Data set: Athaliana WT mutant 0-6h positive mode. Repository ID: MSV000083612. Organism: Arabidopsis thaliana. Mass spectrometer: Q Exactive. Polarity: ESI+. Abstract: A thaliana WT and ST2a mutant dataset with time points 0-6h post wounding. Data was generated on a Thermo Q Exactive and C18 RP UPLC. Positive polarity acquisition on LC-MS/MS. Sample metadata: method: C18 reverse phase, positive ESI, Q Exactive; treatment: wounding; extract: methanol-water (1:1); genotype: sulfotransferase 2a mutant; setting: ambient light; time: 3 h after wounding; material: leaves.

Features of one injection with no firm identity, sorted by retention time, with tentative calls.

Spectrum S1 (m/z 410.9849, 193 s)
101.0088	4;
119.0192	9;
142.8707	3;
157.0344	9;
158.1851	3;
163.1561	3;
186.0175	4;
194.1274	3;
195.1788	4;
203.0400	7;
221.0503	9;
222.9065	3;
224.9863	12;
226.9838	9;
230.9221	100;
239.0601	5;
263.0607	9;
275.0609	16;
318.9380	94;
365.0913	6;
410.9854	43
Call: Reads as inorganic or metal-containing ion. A better scan would help confirm this. (p = 0.78)

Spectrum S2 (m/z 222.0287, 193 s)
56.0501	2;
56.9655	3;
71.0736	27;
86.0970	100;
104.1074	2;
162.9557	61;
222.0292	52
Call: [M+K]+ of C5H14NO4P; a weak lead is Phosphocholine, C[N+](C)(C)CCOP(=O)([O-])O or something close to it. (p = 0.58).
Structure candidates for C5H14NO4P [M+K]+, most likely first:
  46% Phosphocholine, C[N+](C)(C)CCOP(=O)([O-])O
  54% none of these
Peak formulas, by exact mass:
  86.0970 C5H12N+
  162.9557 C2H5KO4P+
  222.0292 C5H14KNO4P+ precursor

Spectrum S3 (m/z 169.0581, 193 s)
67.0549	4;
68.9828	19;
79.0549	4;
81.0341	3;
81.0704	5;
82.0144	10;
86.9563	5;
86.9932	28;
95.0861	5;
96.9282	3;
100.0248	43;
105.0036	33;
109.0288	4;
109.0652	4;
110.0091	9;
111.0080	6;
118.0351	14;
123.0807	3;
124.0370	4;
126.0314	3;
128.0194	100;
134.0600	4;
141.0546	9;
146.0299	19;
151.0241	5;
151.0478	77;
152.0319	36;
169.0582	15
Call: [M+Na]+ of C5H10N2O3; a weak lead is Glutamine, NC(=O)CCC(N)C(=O)O or something close to it. (p = 0.60).
Structure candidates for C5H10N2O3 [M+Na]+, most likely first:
  23% Glutamine, NC(=O)CCC(N)C(=O)O
  4% Isoglutamine, NC(=O)C(N)CCC(=O)O
  73% none of these
Peak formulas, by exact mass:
  124.0370 C4H7NNaO2+
  151.0478 C5H8N2NaO2+
  152.0319 C5H7NNaO3+
  169.0582 C5H10N2NaO3+ precursor

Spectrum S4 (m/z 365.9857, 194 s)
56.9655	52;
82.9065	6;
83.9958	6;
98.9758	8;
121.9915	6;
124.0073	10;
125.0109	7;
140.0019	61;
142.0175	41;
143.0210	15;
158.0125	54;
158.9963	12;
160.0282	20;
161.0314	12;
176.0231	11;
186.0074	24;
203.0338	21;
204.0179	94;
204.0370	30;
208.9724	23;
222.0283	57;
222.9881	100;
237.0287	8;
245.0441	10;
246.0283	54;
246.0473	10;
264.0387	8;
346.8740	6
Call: Reads as calcium adduct ion (CaC17H10O5S+). (p = 0.66)

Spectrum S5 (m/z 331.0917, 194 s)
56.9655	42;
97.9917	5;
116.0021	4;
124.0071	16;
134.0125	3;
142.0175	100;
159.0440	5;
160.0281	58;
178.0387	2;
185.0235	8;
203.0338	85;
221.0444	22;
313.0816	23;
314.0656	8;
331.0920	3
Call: Reads as calcium adduct ion (CaC10H19N4O6+). (p = 0.59)

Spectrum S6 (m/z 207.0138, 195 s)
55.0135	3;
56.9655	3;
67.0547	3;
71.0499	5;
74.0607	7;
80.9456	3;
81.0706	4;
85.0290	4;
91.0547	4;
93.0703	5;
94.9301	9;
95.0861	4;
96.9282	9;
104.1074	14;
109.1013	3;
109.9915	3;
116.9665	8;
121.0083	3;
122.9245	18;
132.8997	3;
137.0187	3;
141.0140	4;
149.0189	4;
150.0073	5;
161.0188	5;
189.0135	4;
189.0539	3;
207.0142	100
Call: Reads as inorganic or metal-containing ion. A better scan would help confirm this. (p = 0.78)

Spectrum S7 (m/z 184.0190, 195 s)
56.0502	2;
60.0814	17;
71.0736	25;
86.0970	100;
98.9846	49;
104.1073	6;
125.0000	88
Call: Reads as inorganic or metal-containing ion. A better scan would help confirm this. (p = 0.78)

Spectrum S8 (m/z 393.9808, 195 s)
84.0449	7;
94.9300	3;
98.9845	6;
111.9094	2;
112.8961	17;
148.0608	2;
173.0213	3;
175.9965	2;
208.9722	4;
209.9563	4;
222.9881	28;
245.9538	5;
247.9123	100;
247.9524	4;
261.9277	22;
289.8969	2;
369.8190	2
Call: Reads as inorganic or metal-containing ion. (p = 0.80)
